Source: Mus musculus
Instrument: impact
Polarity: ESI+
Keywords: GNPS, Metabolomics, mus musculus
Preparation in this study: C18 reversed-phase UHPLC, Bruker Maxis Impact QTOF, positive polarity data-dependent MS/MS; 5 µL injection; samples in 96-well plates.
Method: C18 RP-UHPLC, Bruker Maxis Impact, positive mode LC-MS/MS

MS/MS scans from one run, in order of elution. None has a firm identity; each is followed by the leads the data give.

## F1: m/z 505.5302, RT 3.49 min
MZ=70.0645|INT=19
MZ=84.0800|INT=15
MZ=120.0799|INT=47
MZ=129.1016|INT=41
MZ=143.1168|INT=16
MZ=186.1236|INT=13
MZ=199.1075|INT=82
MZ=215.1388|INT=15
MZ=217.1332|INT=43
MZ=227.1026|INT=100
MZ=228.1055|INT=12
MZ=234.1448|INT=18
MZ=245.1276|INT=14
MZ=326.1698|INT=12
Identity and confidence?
Small ions: 84.0800 C5H10N+, 70.0645 C4H8N+. Possible markers: 70.0645 (proline immonium).

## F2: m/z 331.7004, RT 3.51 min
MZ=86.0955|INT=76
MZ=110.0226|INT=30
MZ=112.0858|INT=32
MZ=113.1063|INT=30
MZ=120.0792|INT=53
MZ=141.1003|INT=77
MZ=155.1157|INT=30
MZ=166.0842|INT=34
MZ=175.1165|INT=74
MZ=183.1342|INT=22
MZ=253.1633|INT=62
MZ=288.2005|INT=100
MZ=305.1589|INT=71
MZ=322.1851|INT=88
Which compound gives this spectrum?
Unassigned.

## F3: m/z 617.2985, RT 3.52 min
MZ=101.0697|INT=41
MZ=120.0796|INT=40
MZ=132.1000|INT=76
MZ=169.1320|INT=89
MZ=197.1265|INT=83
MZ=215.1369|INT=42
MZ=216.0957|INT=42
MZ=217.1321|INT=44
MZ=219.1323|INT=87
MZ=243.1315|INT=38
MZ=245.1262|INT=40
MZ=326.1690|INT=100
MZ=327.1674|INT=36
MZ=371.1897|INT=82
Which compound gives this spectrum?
Tentative composition C29H41N6O9+. This spectrum alone may not be enough to confirm it.
Peak formulas, by exact mass: 197.1265: C8H15N5O+•; 216.0957: C6H12N6O3+•; 243.1315: C6H19N4O6+; 327.1674: C14H23N4O5+; 371.1897: C11H27N6O8+

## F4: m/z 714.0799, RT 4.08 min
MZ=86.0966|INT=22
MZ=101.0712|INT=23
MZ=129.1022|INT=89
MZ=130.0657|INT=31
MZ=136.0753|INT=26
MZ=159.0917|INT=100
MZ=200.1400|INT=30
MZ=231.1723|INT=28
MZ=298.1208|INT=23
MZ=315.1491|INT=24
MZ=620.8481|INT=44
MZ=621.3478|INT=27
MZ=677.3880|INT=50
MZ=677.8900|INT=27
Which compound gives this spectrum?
Small ions: 159.0917 C10H11N2+, 130.0657 C9H8N+, 101.0712 C4H9N2O+, 86.0966 C5H12N+. Possible markers: 159.0917 (tryptophan immonium), 130.0657 (indole methylene), 86.0966 (leucine or isoleucine immonium).

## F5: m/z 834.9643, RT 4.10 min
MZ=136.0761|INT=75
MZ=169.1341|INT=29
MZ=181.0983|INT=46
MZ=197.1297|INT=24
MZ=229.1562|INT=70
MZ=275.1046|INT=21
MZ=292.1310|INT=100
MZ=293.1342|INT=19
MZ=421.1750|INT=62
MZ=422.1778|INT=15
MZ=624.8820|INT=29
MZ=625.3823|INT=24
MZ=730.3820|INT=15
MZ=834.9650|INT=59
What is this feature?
Small ions: 169.1341 C9H17N2O+, 136.0761 C8H10NO+. Possible markers: 136.0761 (tyrosine immonium).

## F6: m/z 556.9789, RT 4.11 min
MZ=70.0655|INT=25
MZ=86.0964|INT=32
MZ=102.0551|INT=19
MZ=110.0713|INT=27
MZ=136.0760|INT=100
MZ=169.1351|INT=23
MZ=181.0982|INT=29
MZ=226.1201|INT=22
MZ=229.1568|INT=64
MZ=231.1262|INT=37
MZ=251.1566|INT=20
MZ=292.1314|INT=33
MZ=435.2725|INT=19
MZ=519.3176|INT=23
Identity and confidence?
Small ions: 136.0760 C8H10NO+, 102.0551 C4H8NO2+, 86.0964 C5H12N+, 70.0655 C4H8N+. Possible markers: 136.0760 (tyrosine immonium), 86.0964 (leucine or isoleucine immonium), 70.0655 (proline immonium).

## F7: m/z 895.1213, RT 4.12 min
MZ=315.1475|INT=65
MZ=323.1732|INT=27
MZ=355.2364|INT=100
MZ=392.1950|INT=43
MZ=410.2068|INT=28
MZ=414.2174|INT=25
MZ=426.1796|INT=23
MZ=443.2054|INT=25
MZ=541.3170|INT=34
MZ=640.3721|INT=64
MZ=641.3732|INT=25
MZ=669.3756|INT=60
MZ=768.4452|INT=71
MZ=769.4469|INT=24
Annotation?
Not annotated.

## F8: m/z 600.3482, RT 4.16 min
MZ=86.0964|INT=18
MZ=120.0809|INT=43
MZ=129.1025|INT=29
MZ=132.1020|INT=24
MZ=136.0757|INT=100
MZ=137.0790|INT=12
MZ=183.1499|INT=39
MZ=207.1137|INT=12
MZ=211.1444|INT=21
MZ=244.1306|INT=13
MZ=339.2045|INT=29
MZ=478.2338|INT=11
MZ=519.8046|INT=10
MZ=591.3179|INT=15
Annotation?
Small ions: 120.0809 C8H10N+, 86.0964 C5H12N+. Possible markers: 120.0809 (phenylalanine immonium), 86.0964 (leucine or isoleucine immonium).
